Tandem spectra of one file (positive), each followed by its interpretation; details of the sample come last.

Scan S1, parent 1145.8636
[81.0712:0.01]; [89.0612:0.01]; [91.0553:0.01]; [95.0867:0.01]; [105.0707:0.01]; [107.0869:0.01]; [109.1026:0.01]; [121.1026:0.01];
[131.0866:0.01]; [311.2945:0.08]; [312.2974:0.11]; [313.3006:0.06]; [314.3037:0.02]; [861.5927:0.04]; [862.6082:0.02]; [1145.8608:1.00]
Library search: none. Formula: undetermined. Fragments with one fitting formula: 121.1026 C9H13+, 109.1026 C8H13+, 107.0869 C8H11+, 105.0707 C8H9+, 95.0867 C7H11+, 91.0553 C7H7+, 89.0612 C4H9O2+, 81.0712 C6H9+. Elutes at 402 s.

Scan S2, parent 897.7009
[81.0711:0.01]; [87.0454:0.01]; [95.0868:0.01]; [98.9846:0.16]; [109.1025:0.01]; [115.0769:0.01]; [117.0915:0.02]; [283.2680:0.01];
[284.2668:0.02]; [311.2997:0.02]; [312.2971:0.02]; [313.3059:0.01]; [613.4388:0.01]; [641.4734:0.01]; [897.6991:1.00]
Tentatively CCCCCCCCCCCCCCCCCC(=O)OCCOCCOCCOCCOCCOCCOCCOCCOC(=O)CCCCCCCCCCCCCCC or a related isomer (C50H98O11, [M+Na]+). This ion alone may not settle the call. Estimated probability 0.63. Elutes at 393 s.
Annotated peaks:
- 897.6991 C50H98NaO11+ (precursor)
- 117.0915 C6H13O2+
- 115.0769 C6H11O2+
- 95.0868 C7H11+
- 87.0454 C4H7O2+

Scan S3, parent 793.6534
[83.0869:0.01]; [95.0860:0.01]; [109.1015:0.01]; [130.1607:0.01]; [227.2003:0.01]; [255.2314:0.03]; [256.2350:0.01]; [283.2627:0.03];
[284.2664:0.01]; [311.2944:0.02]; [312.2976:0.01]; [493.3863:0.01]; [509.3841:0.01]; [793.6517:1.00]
Tentative composition C48H89O8+. Estimated probability 0.51. Elutes at 393 s.
Annotated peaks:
- 793.6517 C48H89O8+ (precursor)
- 509.3841 C30H53O6+
- 311.2944 C20H39O2+
- 283.2627 C18H35O2+
- 255.2314 C16H31O2+
- 227.2003 C14H27O2+
- 109.1015 C8H13+
- 95.0860 C7H11+
- 83.0869 C6H11+

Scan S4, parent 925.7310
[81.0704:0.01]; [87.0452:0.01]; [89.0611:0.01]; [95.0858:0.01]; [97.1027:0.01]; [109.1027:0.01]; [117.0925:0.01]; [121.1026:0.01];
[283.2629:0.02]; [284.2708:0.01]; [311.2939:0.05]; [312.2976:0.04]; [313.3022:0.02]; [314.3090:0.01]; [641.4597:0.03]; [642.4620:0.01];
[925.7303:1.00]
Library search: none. Formula: undetermined. Fragments with one fitting formula: 121.1026 C9H13+, 117.0925 C6H13O2+, 109.1027 C8H13+, 97.1027 C7H13+, 95.0858 C7H11+, 89.0611 C4H9O2+, 87.0452 C4H7O2+, 81.0704 C6H9+. Elutes at 403 s.

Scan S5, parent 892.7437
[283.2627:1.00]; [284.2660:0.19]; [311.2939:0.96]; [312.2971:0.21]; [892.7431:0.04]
Likely CCCCCCCCCCCCCCCCCC(=O)OCCOCCOCCOCCOCCOCCOCCOCCOC(=O)CCCCCCCCCCCCCCC or a close isomer (C50H98O11, [M+NH4]+). Estimated probability 0.75. Elutes at 391 s.
Annotated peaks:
- 892.7431 C50H102NO11+ (precursor)
- 311.2939 C20H39O2+
- 283.2627 C18H35O2+
Structure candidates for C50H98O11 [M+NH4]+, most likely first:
- CCCCCCCCCCCCCCCCCC(=O)OCCOCCOCCOCCOCCOCCOCCOCCOC(=O)CCCCCCCCCCCCCCC 75%
- other 25%

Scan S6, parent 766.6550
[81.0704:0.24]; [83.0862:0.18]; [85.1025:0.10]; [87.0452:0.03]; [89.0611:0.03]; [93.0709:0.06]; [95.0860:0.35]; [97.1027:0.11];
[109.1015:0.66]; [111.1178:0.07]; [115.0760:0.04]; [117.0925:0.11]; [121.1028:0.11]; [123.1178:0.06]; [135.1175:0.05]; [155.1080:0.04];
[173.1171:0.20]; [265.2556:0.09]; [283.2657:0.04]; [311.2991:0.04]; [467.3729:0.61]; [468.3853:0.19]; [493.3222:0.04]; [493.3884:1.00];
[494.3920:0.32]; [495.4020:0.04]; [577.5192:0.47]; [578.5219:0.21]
Tentative composition C46H88NO7+. Elutes at 383 s.
Annotated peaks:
- 577.5192 C37H69O4+
- 493.3884 C30H53O5+
- 467.3729 C28H51O5+
- 265.2556 C18H33O+
- 173.1171 C9H17O3+
- 135.1175 C10H15+
- 123.1178 C9H15+
- 121.1028 C9H13+
- 117.0925 C6H13O2+
- 115.0760 C6H11O2+
- 111.1178 C8H15+
- 109.1015 C8H13+
- 97.1027 C7H13+
- 95.0860 C7H11+
- 93.0709 C7H9+
- 85.1025 C6H13+
- 83.0862 C6H11+
- 81.0704 C6H9+

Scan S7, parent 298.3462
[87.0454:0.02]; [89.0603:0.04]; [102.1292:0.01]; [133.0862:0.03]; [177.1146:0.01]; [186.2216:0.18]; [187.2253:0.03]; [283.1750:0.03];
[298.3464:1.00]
Tentative composition C20H44N+. Estimated probability 0.66. Elutes at 399 s.
Annotated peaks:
- 298.3464 C20H44N+ (precursor)
- 186.2216 C12H28N+
- 102.1292 C6H16N+

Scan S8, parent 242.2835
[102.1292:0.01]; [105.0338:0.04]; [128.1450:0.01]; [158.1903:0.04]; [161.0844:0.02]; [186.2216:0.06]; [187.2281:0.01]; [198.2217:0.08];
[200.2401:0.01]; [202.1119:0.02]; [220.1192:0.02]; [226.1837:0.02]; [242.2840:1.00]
Ion formula C16H36N+; adduct and structure open. This scan alone may not settle the call. Estimated probability 0.95. Elutes at 388 s.
Annotated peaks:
- 242.2840 C16H36N+ (precursor)
- 198.2217 C13H28N+
- 186.2216 C12H28N+
- 158.1903 C10H24N+
- 128.1450 C8H18N+
- 102.1292 C6H16N+

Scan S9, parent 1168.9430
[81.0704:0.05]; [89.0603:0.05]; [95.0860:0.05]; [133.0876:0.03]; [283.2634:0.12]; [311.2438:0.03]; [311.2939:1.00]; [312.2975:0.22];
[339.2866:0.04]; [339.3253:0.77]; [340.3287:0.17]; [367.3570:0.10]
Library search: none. Formula: undetermined. Fragments with one fitting formula: 95.0860 C7H11+, 81.0704 C6H9+. Elutes at 387 s.

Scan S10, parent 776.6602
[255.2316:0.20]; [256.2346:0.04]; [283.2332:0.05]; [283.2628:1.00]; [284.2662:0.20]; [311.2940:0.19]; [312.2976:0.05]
Tentative composition C44H90NO9+. Estimated probability 0.66. Elutes at 386 s.
Annotated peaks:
- 311.2940 C20H39O2+
- 283.2628 C18H35O2+
- 255.2316 C16H31O2+
Structure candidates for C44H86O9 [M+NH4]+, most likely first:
- CCCCCCCCCCCCCCCC(=O)OCCOCCOCCOCCOCCOCCOC(=O)CCCCCCCCCCCCCCC 45%
- other 55%

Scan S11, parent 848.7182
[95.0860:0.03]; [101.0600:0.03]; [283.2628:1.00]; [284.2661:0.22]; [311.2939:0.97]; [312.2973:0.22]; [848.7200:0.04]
Likely CCCCCCCCCCCCCCCCCC(=O)OCCOCCOCCOCCOCCOCCOCCOC(=O)CCCCCCCCCCCCCCC or a close isomer (C48H94O10, [M+NH4]+). Estimated probability 0.75. Elutes at 397 s.
Annotated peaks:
- 848.7200 C48H98NO10+ (precursor)
- 311.2939 C20H39O2+
- 283.2628 C18H35O2+
Structure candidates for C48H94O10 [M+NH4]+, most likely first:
- CCCCCCCCCCCCCCCCCC(=O)OCCOCCOCCOCCOCCOCCOCCOC(=O)CCCCCCCCCCCCCCC 75%
- other 25%

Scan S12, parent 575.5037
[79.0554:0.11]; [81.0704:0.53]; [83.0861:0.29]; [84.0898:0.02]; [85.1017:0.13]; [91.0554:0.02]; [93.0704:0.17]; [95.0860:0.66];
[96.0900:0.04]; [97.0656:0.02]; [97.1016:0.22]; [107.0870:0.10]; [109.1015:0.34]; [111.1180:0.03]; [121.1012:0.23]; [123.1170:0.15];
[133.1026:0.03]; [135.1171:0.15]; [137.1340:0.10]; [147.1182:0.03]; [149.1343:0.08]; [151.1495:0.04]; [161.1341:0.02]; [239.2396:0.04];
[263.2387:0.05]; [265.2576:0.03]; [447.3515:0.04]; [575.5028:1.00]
Tentative composition C37H67O4+. This spectrum alone may not be enough to confirm it. Estimated probability 0.54. Elutes at 386 s.
Annotated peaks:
- 575.5028 C37H67O4+ (precursor)
- 447.3515 C28H47O4+
- 263.2387 C18H31O+
- 239.2396 C16H31O+
- 151.1495 C11H19+
- 147.1182 C11H15+
- 137.1340 C10H17+
- 135.1171 C10H15+
- 133.1026 C10H13+
- 123.1170 C9H15+
- 121.1012 C9H13+
- 111.1180 C8H15+
- 109.1015 C8H13+
- 107.0870 C8H11+
- 97.1016 C7H13+
- 95.0860 C7H11+
- 93.0704 C7H9+
- 85.1017 C6H13+
- 83.0861 C6H11+
- 81.0704 C6H9+
- 79.0554 C6H7+

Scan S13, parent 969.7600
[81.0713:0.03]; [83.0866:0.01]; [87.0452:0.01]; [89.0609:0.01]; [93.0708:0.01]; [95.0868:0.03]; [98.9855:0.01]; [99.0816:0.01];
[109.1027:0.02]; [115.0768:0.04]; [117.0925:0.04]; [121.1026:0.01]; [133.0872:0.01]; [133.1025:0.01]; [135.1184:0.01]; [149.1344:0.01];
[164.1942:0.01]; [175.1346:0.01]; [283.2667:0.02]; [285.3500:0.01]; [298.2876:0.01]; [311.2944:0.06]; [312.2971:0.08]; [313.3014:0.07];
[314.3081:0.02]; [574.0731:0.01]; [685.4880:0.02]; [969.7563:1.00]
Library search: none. Formula: undetermined. Fragments with one fitting formula: 135.1184 C10H15+, 133.1025 C10H13+, 121.1026 C9H13+, 117.0925 C6H13O2+, 115.0768 C6H11O2+, 109.1027 C8H13+, 99.0816 C6H11O+, 95.0868 C7H11+, 93.0708 C7H9+, 89.0609 C4H9O2+, 87.0452 C4H7O2+, 83.0866 C6H11+, 81.0713 C6H9+. Elutes at 382 s.

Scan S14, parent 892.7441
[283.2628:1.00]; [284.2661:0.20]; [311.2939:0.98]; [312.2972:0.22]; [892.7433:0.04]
Likely CCCCCCCCCCCCCCCCCC(=O)OCCOCCOCCOCCOCCOCCOCCOCCOC(=O)CCCCCCCCCCCCCCC or a close isomer (C50H98O11, [M+NH4]+). Class: Glycerolipids. Estimated probability 0.75. Elutes at 385 s.
Annotated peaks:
- 892.7433 C50H102NO11+ (precursor)
- 311.2939 C20H39O2+
- 283.2628 C18H35O2+
Structure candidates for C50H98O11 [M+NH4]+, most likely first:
- CCCCCCCCCCCCCCCCCC(=O)OCCOCCOCCOCCOCCOCCOCCOCCOC(=O)CCCCCCCCCCCCCCC 75%
- other 25%

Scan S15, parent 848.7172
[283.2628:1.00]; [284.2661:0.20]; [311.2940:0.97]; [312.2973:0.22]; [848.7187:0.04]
Likely CCCCCCCCCCCCCCCCCC(=O)OCCOCCOCCOCCOCCOCCOCCOC(=O)CCCCCCCCCCCCCCC or a close isomer (C48H94O10, [M+NH4]+). Estimated probability 0.75. Elutes at 402 s.
Annotated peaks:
- 848.7187 C48H98NO10+ (precursor)
- 311.2940 C20H39O2+
- 283.2628 C18H35O2+
Structure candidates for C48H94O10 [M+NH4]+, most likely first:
- CCCCCCCCCCCCCCCCCC(=O)OCCOCCOCCOCCOCCOCCOCCOC(=O)CCCCCCCCCCCCCCC 75%
- other 25%

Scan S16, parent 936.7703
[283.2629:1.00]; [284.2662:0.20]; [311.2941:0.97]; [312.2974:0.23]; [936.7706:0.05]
Likely CCCCCCCCCCCCCCCCCC(=O)OCCOCCOCCOCCOCCOCCOCCOCCOCCOC(=O)CCCCCCCCCCCCCCC or a close isomer (C52H102O12, [M+NH4]+). Class: Glycerolipids. Estimated probability 0.75. Elutes at 383 s.
Annotated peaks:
- 936.7706 C52H106NO12+ (precursor)
- 311.2941 C20H39O2+
- 283.2629 C18H35O2+
Structure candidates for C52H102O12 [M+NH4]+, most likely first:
- CCCCCCCCCCCCCCCCCC(=O)OCCOCCOCCOCCOCCOCCOCCOCCOCCOC(=O)CCCCCCCCCCCCCCC 75%
- other 25%

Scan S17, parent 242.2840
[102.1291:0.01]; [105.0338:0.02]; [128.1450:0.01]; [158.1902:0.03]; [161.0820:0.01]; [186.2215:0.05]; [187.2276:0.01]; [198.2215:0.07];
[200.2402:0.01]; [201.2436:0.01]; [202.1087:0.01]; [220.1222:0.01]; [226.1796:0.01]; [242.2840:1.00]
Ion formula C16H36N+; adduct and structure open. This scan alone may not settle the call. Estimated probability 0.96. Elutes at 394 s.
Annotated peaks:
- 242.2840 C16H36N+ (precursor)
- 198.2215 C13H28N+
- 186.2215 C12H28N+
- 158.1902 C10H24N+
- 128.1450 C8H18N+
- 102.1291 C6H16N+

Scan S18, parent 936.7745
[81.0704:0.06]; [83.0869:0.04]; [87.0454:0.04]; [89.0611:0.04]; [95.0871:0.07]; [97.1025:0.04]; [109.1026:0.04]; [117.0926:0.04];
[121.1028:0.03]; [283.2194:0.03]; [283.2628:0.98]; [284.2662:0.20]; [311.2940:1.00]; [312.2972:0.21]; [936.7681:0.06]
Likely CCCCCCCCCCCCCCCCCC(=O)OCCOCCOCCOCCOCCOCCOCCOCCOCCOC(=O)CCCCCCCCCCCCCCC or a close isomer (C52H102O12, [M+NH4]+). Estimated probability 0.75. Elutes at 389 s.
Annotated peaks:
- 936.7681 C52H106NO12+ (precursor)
- 311.2940 C20H39O2+
- 283.2628 C18H35O2+
- 109.1026 C8H13+
- 95.0871 C7H11+
- 81.0704 C6H9+
Structure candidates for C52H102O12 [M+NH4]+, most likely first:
- CCCCCCCCCCCCCCCCCC(=O)OCCOCCOCCOCCOCCOCCOCCOCCOCCOC(=O)CCCCCCCCCCCCCCC 75%
- other 25%

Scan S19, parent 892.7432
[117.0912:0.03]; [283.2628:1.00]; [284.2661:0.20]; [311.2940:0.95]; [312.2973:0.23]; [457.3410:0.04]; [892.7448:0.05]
Likely CCCCCCCCCCCCCCCCCC(=O)OCCOCCOCCOCCOCCOCCOCCOCCOC(=O)CCCCCCCCCCCCCCC or a close isomer (C50H98O11, [M+NH4]+). Estimated probability 0.75. Elutes at 402 s.
Annotated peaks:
- 892.7448 C50H102NO11+ (precursor)
- 311.2940 C20H39O2+
- 283.2628 C18H35O2+
Structure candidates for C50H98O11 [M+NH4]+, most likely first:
- CCCCCCCCCCCCCCCCCC(=O)OCCOCCOCCOCCOCCOCCOCCOCCOC(=O)CCCCCCCCCCCCCCC 75%
- other 25%

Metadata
MS platform: Q Exactive
Study design: Skin swabs from the left hip of two human corpses were collected at multiple time points during a forensic decomposition study. The design follows days since placement and the transition before and after body rupture.
Sample: run type: blank
Data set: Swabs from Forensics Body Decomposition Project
